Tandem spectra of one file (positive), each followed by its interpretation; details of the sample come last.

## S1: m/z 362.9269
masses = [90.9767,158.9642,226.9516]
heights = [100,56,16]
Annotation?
Likely salt cluster ion: C5H5O10Na6+. Confidence 0.94. Retention time: 605 s.

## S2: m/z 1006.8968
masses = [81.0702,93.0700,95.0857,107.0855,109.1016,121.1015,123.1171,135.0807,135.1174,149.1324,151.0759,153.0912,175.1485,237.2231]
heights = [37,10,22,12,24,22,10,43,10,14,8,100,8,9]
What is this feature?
No confident match or formula. Retention time: 647 s.

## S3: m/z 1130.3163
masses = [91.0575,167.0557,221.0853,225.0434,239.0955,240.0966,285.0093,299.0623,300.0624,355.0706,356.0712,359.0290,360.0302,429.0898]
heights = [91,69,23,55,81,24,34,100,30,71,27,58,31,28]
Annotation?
Reads as siloxane background ion. Confidence 0.95. Retention time: 655 s.

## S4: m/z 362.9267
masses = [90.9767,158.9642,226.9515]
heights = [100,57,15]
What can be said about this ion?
Likely salt cluster ion: C5H5O10Na6+. Confidence 0.94. Retention time: 625 s.

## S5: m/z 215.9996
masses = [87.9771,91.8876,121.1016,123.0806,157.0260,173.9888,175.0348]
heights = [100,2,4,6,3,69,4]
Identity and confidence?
Mass differences fit C2H2O to 173.9888. Retention time: 614 s.

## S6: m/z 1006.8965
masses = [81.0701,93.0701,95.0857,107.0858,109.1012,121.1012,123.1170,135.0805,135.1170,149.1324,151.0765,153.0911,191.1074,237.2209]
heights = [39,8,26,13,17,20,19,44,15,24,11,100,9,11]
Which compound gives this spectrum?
Not annotated. Retention time: 657 s.

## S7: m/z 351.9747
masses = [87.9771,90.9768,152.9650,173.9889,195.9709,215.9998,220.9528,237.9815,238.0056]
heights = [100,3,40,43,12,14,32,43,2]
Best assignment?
Reads as inorganic or metal-containing ion. Confidence 0.80. Retention time: 640 s.

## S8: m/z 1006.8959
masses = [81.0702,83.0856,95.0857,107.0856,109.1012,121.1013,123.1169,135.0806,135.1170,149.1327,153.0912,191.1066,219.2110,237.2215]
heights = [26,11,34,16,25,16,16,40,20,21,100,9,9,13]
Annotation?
No confident match or formula. Retention time: 642 s.

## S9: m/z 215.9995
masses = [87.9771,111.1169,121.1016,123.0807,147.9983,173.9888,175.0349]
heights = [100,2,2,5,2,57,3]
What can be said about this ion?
Mass differences fit C2H2O to 173.9888. Retention time: 605 s.

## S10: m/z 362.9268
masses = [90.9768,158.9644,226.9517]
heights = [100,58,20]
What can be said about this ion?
Reads as inorganic or metal-containing ion. Confidence 0.80. Retention time: 646 s.

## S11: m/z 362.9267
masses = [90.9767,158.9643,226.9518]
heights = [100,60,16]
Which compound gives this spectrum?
Likely salt cluster ion: C5H5O10Na6+. Confidence 0.94. Retention time: 595 s.

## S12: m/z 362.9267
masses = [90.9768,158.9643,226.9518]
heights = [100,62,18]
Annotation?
Likely salt cluster ion: C5H5O10Na6+. Confidence 0.94. Retention time: 620 s.

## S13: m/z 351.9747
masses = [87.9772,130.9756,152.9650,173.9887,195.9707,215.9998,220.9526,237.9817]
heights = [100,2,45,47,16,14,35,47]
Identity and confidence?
Reads as inorganic or metal-containing ion. Confidence 0.80. Retention time: 650 s.

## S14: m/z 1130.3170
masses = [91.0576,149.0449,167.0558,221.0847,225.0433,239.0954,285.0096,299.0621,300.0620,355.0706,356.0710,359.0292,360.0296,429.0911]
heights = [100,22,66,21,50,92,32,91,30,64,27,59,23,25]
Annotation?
Reads as siloxane background ion. Confidence 0.95. Retention time: 650 s.

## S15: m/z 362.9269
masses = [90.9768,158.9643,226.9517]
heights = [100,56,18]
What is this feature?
Reads as inorganic or metal-containing ion. Confidence 0.80. Retention time: 600 s.

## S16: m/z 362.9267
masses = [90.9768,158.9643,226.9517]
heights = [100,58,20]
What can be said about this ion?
Reads as inorganic or metal-containing ion. Confidence 0.80. Retention time: 631 s.

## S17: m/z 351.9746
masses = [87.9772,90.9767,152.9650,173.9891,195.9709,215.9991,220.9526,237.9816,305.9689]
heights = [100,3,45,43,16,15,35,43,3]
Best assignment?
Reads as inorganic or metal-containing ion. Confidence 0.80. Retention time: 656 s.

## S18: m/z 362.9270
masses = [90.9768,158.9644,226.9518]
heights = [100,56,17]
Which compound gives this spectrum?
Likely salt cluster ion: C5H5O10Na6+. Confidence 0.94. Retention time: 641 s.

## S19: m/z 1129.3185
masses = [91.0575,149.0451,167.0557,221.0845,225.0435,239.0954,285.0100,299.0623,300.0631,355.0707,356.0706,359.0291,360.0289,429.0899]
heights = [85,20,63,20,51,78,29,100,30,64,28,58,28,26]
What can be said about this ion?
Reads as siloxane background ion. Confidence 0.95. Retention time: 660 s.

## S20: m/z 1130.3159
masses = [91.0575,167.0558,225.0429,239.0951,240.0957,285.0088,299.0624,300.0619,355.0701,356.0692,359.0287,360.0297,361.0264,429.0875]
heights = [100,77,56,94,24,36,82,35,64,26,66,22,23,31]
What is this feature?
Reads as siloxane background ion. Confidence 0.95. Retention time: 629 s.

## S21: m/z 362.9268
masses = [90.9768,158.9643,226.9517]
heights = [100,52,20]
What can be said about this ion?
Reads as inorganic or metal-containing ion. Confidence 0.80. Retention time: 615 s.

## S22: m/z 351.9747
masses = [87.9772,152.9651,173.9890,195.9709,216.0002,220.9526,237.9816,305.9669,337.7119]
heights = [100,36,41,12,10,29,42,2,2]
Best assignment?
Reads as inorganic or metal-containing ion. Confidence 0.80. Retention time: 661 s.

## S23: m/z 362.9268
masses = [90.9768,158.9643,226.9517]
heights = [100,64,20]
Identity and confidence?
Reads as inorganic or metal-containing ion. Confidence 0.80. Retention time: 636 s.

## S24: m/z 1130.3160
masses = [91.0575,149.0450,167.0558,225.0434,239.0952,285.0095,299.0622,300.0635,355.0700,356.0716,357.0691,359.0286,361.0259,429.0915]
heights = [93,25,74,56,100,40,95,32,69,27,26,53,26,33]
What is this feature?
Reads as siloxane background ion. Confidence 0.95. Retention time: 634 s.

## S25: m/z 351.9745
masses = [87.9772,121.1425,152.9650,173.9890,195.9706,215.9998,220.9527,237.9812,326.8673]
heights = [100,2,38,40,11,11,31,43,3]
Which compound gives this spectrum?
Reads as inorganic or metal-containing ion. Confidence 0.80. Retention time: 630 s.

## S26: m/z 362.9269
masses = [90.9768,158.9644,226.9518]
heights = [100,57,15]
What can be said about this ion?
Likely salt cluster ion: C5H5O10Na6+. Confidence 0.94. Retention time: 651 s.

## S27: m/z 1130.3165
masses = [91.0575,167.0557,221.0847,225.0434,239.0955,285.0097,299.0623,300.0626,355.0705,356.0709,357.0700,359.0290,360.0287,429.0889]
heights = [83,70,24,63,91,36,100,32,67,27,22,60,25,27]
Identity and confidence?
Reads as siloxane background ion. Confidence 0.95. Retention time: 640 s.

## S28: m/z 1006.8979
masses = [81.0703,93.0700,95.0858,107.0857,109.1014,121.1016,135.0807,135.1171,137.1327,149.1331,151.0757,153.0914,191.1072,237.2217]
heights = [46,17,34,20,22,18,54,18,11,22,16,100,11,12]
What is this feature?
Best ion formula, uncertain: C62H120NO8+. Another ion of the same compound would help confirm this. Confidence 0.65. Retention time: 652 s.
Peak formulas, by exact mass: 237.2217 C16H29O+ | 191.1072 C12H15O2+ | 153.0914 C9H13O2+ | 151.0757 C9H11O2+ | 149.1331 C11H17+ | 137.1327 C10H17+ | 135.1171 C10H15+ | 135.0807 C9H11O+ | 121.1016 C9H13+ | 109.1014 C8H13+ | 107.0857 C8H11+ | 95.0858 C7H11+ | 93.0700 C7H9+ | 81.0703 C6H9+

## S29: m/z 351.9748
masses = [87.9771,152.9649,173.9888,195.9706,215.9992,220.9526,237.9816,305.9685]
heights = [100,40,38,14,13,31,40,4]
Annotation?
Reads as inorganic or metal-containing ion. Confidence 0.80. Retention time: 635 s.

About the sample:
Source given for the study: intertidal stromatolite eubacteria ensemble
Instrument: Q Exactive
Preparation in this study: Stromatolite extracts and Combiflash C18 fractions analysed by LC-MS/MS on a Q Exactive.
Setting: intertidal pool
Dataset: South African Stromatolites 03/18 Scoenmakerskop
